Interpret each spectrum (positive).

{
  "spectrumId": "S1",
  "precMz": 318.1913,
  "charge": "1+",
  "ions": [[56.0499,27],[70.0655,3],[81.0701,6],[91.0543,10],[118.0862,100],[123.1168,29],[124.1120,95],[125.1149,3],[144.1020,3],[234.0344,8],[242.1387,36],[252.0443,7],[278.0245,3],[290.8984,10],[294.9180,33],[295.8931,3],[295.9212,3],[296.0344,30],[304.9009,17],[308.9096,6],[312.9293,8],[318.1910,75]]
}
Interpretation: Tentative composition C15H28NO6+. Retention time: 2.9 min.
Assigned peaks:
  56.0499 C3H6N+
  81.0701 C6H9+
  91.0543 C7H7+
  118.0862 C5H12NO2+
  123.1168 C9H15+
  124.1120 C8H14N+
  242.1387 C12H20NO4+
  318.1910 C15H28NO6+ precursor

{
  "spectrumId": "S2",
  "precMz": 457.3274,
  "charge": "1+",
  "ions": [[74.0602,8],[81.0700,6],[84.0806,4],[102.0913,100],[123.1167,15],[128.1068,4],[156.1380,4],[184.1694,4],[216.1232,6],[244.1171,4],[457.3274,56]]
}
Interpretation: Tentative composition C24H45N2O6+. Retention time: 2.9 min.
Assigned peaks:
  74.0602 C3H8NO+
  81.0700 C6H9+
  102.0913 C5H12NO+
  123.1167 C9H15+
  216.1232 C10H18NO4+
  457.3274 C24H45N2O6+ precursor
Structure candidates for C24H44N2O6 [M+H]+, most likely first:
  30% bis[1-(2-hydroxyethyl)-2,2,6,6-tetramethylpiperidin-4-yl], CC1(C)CC(OC(=O)C(=O)OC2CC(C)(C)N(CCO)C(C)(C)C2)CC(C)(C)N1CCO
  70% other

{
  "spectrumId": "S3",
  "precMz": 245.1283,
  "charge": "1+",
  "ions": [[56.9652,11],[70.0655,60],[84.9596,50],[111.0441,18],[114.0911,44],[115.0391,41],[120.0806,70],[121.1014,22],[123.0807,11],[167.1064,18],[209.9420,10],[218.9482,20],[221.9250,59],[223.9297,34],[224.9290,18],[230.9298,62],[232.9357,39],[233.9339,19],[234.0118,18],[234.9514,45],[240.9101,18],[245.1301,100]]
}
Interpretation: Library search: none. No formula scored well. Fragments with one fitting formula: 123.0807 C8H11O+, 121.1014 C9H13+, 120.0806 C8H10N+, 111.0441 C6H7O2+, 70.0655 C4H8N+. Retention time: 2.9 min.

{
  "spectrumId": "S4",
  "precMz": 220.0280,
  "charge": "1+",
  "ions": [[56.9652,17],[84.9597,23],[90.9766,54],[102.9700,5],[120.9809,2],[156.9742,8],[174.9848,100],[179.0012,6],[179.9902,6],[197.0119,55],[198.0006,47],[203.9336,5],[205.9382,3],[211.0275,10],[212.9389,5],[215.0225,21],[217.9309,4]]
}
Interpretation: Reads as inorganic or metal-containing ion. Retention time: 2.9 min.

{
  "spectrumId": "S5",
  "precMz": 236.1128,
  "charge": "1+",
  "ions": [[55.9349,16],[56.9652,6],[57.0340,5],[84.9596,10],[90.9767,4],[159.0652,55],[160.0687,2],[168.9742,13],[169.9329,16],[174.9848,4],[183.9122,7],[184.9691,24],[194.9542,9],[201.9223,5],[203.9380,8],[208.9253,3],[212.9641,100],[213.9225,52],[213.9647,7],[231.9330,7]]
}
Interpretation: The ion is C9H18NO6+. A better scan would help confirm this. Some main peaks are unassigned, so the spectrum may be mixed. Retention time: 2.9 min.

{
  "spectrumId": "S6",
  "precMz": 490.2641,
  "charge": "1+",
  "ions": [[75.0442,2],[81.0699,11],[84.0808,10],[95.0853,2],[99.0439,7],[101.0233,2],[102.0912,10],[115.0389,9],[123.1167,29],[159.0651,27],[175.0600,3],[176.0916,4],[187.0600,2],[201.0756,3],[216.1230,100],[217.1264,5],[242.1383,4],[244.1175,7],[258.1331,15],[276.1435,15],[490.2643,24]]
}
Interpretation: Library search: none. Ranked ion formulas (unconfirmed): C23H40NO10+, score 0.88. Under C23H40NO10+: peaks explained: 276.1435 C12H22NO6+, 258.1331 C12H20NO5+, 244.1175 C11H18NO5+, 242.1383 C12H20NO4+, 216.1230 C10H18NO4+, 176.0916 C7H14NO4+, 159.0651 C7H11O4+, 123.1167 C9H15+, 115.0389 C5H7O3+, 99.0439 C5H7O2+, 81.0699 C6H9+. Retention time: 2.9 min.

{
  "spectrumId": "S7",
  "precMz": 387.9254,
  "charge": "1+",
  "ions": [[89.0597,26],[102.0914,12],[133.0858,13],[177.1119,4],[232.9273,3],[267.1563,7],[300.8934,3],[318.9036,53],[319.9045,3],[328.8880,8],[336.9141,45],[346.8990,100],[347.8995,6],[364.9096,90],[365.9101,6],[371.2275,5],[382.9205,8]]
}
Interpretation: Reads as inorganic or metal-containing ion. Retention time: 2.9 min.

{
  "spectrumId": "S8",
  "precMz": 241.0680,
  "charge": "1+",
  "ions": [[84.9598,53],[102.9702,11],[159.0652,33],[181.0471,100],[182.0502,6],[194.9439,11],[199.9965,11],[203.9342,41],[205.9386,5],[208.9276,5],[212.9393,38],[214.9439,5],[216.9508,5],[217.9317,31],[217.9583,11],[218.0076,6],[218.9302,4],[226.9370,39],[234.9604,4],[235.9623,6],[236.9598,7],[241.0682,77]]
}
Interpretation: [M+Na]+ of C9H14O6; best candidate, uncertain: triacetin, CC(=O)OCC(COC(C)=O)OC(C)=O. Some main peaks are unassigned, so the spectrum may be mixed. Retention time: 2.9 min.

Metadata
Instrument: Q Exactive
Study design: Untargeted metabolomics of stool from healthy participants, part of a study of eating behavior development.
Method: C18 RP-UHPLC, Q Exactive, positive mode
Run type: blank
Title: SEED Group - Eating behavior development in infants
